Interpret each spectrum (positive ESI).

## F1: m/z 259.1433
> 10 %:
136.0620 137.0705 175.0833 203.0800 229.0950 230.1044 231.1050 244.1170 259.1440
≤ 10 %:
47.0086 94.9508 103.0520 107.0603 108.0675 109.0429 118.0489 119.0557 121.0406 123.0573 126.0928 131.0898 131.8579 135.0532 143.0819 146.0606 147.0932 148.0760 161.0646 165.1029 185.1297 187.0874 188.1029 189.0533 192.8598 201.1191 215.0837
Losses from the precursor: C4H8 to 203.0800. Small ions: 107.0603 C6H7N2+. Formula candidates: C15H19N2O2+ 0.49. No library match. Retention 316 s.

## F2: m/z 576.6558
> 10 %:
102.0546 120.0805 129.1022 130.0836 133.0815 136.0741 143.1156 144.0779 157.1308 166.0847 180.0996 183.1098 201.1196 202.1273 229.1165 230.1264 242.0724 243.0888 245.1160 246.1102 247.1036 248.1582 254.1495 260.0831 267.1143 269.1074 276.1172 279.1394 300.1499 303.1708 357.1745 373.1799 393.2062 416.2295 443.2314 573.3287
Small ions: 129.1022 C6H13N2O+, 120.0805 C8H10N+, 102.0546 C4H8NO2+. Commonly read as 120.0805 (phenylalanine immonium), though other structures fit. No confident formula. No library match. Retention 320 s.

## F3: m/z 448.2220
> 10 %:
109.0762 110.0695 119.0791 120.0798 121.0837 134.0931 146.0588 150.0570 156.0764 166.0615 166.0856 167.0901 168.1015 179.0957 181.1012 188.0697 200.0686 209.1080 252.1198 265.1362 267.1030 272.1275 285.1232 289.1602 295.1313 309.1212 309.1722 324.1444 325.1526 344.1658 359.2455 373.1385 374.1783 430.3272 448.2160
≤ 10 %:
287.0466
Small ions: 120.0798 C8H10N+, 109.0762 C6H9N2+. No confident formula. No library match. Retention 328 s.

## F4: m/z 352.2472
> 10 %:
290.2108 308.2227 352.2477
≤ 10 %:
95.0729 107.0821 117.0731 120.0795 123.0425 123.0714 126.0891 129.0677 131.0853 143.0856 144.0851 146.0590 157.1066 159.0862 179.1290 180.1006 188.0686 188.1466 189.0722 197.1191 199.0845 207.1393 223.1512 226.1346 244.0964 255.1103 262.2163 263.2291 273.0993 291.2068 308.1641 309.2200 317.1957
Best ion formula, uncertain: C20H34NO4+. Retention 329 s.
Fragment ions: 120.0795 C8H10N+ | 131.0853 C10H11+ | 143.0856 C11H11+ | 146.0590 C9H8NO+ | 179.1290 C11H17NO+• | 180.1006 C10H14NO2+ | 199.0845 C9H13NO4+• | 262.2163 C17H28NO+ (loss of C3H6O3) | 290.2108 C18H28NO2+ (loss of C2H6O2) | 308.2227 C18H30NO3+ (loss of C2H4O) | 352.2477 C20H34NO4+ precursor

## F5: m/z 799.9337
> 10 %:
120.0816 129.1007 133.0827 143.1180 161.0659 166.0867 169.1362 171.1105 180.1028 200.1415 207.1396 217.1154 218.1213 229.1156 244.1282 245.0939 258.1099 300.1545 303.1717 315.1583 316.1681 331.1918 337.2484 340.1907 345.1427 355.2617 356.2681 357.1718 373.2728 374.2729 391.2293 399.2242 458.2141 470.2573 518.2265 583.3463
Small ions: 166.0867 C9H12NO2+, 143.1180 C7H15N2O+. No confident formula. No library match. Retention 336 s.

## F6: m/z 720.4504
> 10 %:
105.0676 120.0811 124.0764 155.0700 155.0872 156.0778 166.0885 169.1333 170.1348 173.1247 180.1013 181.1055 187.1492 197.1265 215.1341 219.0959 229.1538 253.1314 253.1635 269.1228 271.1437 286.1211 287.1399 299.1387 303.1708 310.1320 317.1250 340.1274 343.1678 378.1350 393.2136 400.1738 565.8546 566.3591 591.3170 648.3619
Small ions: 169.1333 C9H17N2O+, 155.0700 C8H11O3+, 120.0811 C8H10N+. Commonly read as 120.0811 (phenylalanine immonium), though other structures fit. No confident formula. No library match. Retention 339 s.

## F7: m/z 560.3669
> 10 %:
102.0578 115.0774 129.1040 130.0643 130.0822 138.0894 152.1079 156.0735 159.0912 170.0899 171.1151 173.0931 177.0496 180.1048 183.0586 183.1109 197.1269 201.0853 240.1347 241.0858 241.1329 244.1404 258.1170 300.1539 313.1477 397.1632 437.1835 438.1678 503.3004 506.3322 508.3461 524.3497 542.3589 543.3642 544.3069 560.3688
Ion formula C31H50N3O6+; adduct and structure open. This scan alone may not settle the call. Retention 340 s.

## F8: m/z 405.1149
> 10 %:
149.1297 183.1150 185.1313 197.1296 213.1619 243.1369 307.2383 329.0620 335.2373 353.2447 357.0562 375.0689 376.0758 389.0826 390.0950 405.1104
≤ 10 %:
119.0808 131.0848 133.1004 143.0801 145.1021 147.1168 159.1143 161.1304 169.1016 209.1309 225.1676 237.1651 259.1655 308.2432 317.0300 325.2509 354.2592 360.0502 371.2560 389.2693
Best ion formula, uncertain: C18H22NaO9+. Retention 351 s.
Fragment ions: 131.0848 C10H11+ | 133.1004 C10H13+ | 147.1168 C11H15+ | 169.1016 C13H13+ | 185.1313 C14H17+ | 209.1309 C16H17+ | 243.1369 C16H19O2+ | 329.0620 C15H14NaO7+ (loss of C3H8O2) | 375.0689 C16H16NaO9+ (loss of C2H6) | 376.0758 C16H17NaO9+• | 389.0826 C17H18NaO9+ (loss of CH4) | 405.1104 C18H22NaO9+ precursor

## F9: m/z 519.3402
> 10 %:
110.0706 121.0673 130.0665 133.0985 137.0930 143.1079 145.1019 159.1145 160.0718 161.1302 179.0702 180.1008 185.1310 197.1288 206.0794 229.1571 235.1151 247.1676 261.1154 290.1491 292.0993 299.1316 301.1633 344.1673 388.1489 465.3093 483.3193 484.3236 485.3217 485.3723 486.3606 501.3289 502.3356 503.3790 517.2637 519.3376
Losses from the precursor: H2O to 501.3289, 2 H2O to 483.3193, 3 H2O to 465.3093. Small ions: 110.0706 C5H8N3+. Commonly read as 110.0706 (histidine immonium), though other structures fit. No confident formula. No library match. Retention 359 s.

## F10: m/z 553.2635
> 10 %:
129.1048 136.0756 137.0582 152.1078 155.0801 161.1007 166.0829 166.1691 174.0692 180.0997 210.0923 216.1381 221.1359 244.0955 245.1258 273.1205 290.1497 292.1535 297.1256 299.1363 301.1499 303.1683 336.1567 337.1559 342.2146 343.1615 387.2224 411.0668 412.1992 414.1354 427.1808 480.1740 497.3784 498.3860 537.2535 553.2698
Small ions: 136.0756 C8H10NO+. Commonly read as 136.0756 (tyrosine immonium), though other structures fit. No confident formula. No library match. Retention 360 s.

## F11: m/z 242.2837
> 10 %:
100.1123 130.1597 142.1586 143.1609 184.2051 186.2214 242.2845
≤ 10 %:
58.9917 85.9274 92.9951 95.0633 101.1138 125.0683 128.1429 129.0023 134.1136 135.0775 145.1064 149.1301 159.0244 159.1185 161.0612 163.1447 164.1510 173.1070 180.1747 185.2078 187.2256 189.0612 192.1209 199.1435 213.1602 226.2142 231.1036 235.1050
Losses from the precursor: C4H8 to 186.2214. Formula candidates: C16H36N+ 0.78. If C16H36N+: assigned ions: 186.2214 C12H28N+, 184.2051 C12H26N+, 142.1586 C9H20N+, 128.1429 C8H18N+, 100.1123 C6H14N+. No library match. Retention 367 s.

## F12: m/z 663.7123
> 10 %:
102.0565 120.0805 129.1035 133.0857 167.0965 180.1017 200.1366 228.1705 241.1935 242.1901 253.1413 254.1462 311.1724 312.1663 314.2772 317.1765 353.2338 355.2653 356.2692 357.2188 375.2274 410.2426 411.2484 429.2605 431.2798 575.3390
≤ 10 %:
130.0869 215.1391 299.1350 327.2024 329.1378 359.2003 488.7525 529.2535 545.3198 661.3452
Small ions: 133.0857 C6H13O3+, 120.0805 C8H10N+. No confident formula. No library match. Retention 372 s.

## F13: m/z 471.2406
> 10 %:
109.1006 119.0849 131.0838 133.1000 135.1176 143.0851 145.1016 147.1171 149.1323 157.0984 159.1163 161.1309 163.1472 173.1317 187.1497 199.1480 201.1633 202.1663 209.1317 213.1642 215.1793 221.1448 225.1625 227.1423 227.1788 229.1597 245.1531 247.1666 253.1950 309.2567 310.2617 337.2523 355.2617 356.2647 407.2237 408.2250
Ion C24H39O7S+, likely [M+H]+ of C24H38O7S; structure open. Retention 384 s.
Fragment ions: 109.1006 C8H13+ | 119.0849 C9H11+ | 133.1000 C10H13+ | 143.0851 C11H11+ | 145.1016 C11H13+ | 147.1171 C11H15+ | 149.1323 C11H17+ | 159.1163 C12H15+ | 163.1472 C12H19+ | 173.1317 C13H17+ | 199.1480 C15H19+ | 201.1633 C15H21+ | 209.1317 C16H17+ | 213.1642 C16H21+ | 215.1793 C16H23+ | 225.1625 C17H21+ | 227.1423 C16H19O+ | 227.1788 C17H23+ | 245.1531 C16H21O2+ | 253.1950 C19H25+ | 309.2567 C23H33+ | 407.2237 C23H35O4S+ (loss of CH2O2 + H2O)
Possible structures for C24H38O7S [M+H]+ (probability): 0.13 CC(CCC(=O)O)C1CCC2C3CCC4CC(OS(=O)(=O)O)CCC4(C)C3CC(=O)C12C (in silico) | 0.87 not listed

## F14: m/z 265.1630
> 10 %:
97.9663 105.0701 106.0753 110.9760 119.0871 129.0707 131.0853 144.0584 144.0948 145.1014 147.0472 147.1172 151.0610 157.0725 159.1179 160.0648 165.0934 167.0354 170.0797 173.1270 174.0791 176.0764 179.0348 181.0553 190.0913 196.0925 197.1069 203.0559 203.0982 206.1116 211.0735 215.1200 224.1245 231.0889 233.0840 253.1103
Small ions: 147.1172 C11H15+, 145.1014 C11H13+, 131.0853 C10H11+, 105.0701 C8H9+. No confident formula. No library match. Retention 390 s.

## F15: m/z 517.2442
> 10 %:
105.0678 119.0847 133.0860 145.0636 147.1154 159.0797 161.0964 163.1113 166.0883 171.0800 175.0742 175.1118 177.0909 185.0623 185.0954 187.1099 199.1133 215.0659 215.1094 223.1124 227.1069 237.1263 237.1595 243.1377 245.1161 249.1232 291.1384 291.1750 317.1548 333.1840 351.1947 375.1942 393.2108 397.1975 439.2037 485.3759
Ion C28H37O9+, likely [M+H]+ of C28H36O9; structure open. This scan alone may not settle the call. Retention 391 s.
Fragment ions: 119.0847 C9H11+ | 133.0860 C6H13O3+ | 145.0636 C10H9O+ | 147.1154 C11H15+ | 159.0797 C11H11O+ | 161.0964 C11H13O+ | 163.1113 C11H15O+ | 171.0800 C12H11O+ | 175.0742 C11H11O2+ | 175.1118 C12H15O+ | 177.0909 C11H13O2+ | 185.0954 C13H13O+ | 223.1124 C16H15O+ | 227.1069 C15H15O2+ | 237.1263 C17H17O+ | 243.1377 C16H19O2+ | 245.1161 C15H17O3+ | 291.1384 C20H19O2+ | 291.1750 C21H23O+ | 333.1840 C23H25O2+ | 351.1947 C23H27O3+ | 375.1942 C25H27O3+

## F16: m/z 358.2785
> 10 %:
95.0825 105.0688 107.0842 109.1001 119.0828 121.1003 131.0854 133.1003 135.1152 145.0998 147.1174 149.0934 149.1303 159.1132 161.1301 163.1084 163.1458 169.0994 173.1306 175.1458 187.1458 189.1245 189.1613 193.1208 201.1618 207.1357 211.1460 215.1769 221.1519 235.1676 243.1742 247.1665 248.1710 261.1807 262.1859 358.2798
Small ions: 147.1174 C11H15+, 133.1003 C10H13+, 131.0854 C10H11+, 121.1003 C9H13+, 109.1001 C8H13+, 105.0688 C8H9+. No confident formula. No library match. Retention 404 s.

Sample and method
Listed for the study as a whole: Homo sapiens, Rattus norvegicus
Instrument: maXis
Preparation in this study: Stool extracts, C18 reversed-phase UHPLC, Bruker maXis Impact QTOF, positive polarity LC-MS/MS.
Sample metadata: material: stool; method: C18 RP-UHPLC, positive mode, Bruker maXis Impact
Study: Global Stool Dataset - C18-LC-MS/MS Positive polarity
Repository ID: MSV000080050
